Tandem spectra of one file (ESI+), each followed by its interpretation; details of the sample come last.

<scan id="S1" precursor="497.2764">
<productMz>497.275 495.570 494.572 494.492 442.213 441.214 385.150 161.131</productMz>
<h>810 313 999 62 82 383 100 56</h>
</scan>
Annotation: Tentative composition C24H41N4O5S+. A better scan would help confirm this. It comes off at 489 s.

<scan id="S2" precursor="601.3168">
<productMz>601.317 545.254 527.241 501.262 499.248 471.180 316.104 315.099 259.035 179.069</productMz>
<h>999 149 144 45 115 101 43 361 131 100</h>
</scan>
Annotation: Tentative composition C28H51NaO10P+. A better scan would help confirm this. Estimated probability 0.76. It comes off at 489 s.
Annotated peaks: 601.317 C28H51NaO10P+ precursor | 545.254 C24H43NaO10P+ (C4H8 lost) | 527.241 C24H41NaO9P+ (C4H10O lost) | 471.180 C20H33NaO9P+ (C8H18O lost)

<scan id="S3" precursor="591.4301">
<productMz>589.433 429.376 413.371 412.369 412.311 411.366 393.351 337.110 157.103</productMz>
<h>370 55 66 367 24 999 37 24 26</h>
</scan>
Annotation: Likely formula C35H58O7 ([M+H]+, ion C35H59O7+). A better scan would help confirm this. Estimated probability 0.88. It comes off at 478 s.
Annotated peaks: 429.376 C29H49O2+ (C6H10O5 lost) | 411.366 C29H47O+ (C6H12O6 lost)
Possible structures for C35H58O7 [M+H]+ (probability): CCC(CCC(C)C1CCC2C3C(=O)C=C4CC(OC5OC(CO)C(O)C(O)C5O)CCC4(C)C3CCC12C)C(C)C: 43% | not listed: 57%

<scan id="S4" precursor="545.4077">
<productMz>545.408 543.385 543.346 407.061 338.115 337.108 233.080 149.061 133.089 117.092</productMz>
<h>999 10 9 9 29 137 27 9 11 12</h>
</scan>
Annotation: Tentative composition C28H58NaO8+. Another ion of the same compound would help confirm this. It comes off at 475 s.

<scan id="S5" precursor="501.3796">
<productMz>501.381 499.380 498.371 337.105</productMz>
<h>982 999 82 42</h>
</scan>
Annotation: Tentative composition C26H54NaO7+. Another ion of the same compound would help confirm this. It comes off at 481 s.

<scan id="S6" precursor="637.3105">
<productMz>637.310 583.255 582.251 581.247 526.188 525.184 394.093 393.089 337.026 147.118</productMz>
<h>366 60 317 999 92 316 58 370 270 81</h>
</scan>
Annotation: Mass differences fit C4H8 to 581.247. Candidate ion formulas, none certain: C29H49O15+ (100% of fragment height). It comes off at 494 s.

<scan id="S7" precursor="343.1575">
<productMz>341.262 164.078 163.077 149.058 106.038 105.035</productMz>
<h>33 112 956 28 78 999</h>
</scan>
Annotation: [M+H]+ of C20H22O5; best candidate, uncertain: Di(propylene glycol) dibenzoate, CC(COCC(C)OC(=O)c1ccccc1)OC(=O)c1ccccc1. Class: Benzene and substituted derivatives. Estimated probability 0.61. It comes off at 479 s.
Annotated peaks: 163.077 C10H11O2+ (C10H12O3 lost) | 105.035 C7H5O+
Possible structures for C20H22O5 [M+H]+ (probability): Di(propylene glycol) dibenzoate, CC(COCC(C)OC(=O)c1ccccc1)OC(=O)c1ccccc1: 61% | 2-(2-benzoyloxypropoxy)propyl benzoate, CC(COC(=O)c1ccccc1)OCC(C)OC(=O)c1ccccc1: 11% | 3-(3-benzoyloxypropoxy)propyl benzoate, O=C(OCCCOCCCOC(=O)c1ccccc1)c1ccccc1: 10% | 2-(1-benzoyloxypropan-2-yloxy)propyl benzoate, CC(COC(=O)c1ccccc1)OC(C)COC(=O)c1ccccc1: 9% | not listed: 9%

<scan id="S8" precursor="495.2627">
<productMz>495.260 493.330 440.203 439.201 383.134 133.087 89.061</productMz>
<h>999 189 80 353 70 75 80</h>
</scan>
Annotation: Mass differences fit C4H8 to 439.201. Fragments with one fitting formula: 89.061 C4H9O2+. Possible markers: 89.061 (polyethylene glycol unit). It comes off at 480 s.

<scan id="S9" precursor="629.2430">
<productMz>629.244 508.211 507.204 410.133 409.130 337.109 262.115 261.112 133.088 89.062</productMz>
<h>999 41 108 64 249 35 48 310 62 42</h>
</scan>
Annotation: Tentative composition C36H37O10+. Another ion of the same compound would help confirm this. Estimated probability 0.52. It comes off at 460 s.
Annotated peaks: 629.244 C36H37O10+ precursor | 507.204 C29H31O8+ (C7H6O2 lost) | 409.130 C23H21O7+ | 337.109 C20H17O5+ | 261.112 C15H17O4+

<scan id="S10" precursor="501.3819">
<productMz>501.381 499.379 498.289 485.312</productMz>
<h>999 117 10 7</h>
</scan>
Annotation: Tentative composition C26H54NaO7+. Another ion of the same compound would help confirm this. It comes off at 463 s.

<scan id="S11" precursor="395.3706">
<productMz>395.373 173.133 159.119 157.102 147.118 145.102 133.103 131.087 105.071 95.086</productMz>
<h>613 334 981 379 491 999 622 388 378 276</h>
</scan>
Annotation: Fragments with one fitting formula: 95.086 C7H11+. Candidate ion formulas, none certain: C29H47+ (80% of fragment height). It comes off at 465 s.

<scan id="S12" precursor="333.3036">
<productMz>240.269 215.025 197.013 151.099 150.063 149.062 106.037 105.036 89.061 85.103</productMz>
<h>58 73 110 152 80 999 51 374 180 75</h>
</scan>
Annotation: Tentative composition C19H41O4+. A better scan would help confirm this. Much of the strong signal is not assigned to this ion. It comes off at 450 s.

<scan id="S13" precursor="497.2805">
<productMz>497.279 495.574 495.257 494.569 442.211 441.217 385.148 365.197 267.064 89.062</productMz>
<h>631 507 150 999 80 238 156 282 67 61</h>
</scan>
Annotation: Tentative composition C24H41N4O5S+. A better scan would help confirm this. Much of the strong signal is not assigned to this ion. It comes off at 485 s.

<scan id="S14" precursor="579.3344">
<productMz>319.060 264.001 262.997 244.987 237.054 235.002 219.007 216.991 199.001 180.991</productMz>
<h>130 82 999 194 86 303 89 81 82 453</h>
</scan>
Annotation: Tentative composition C28H52O10P+. A better scan would help confirm this. It comes off at 490 s.

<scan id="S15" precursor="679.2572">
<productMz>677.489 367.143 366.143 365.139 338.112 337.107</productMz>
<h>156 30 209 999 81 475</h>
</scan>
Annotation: Candidate ion formulas, none certain: C33H43O15+ (88% of fragment height); C40H39O10+ (84% of fragment height). It comes off at 475 s.

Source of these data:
Sample origin: Homo sapiens
MS platform: maXis
Preparation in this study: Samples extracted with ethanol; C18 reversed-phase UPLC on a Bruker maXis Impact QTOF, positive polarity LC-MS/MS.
Run details: method: C18 RP-UPLC maXis Impact positive mode; material: oral cavity swab; clinical group: healthy late preterm infant
Accession: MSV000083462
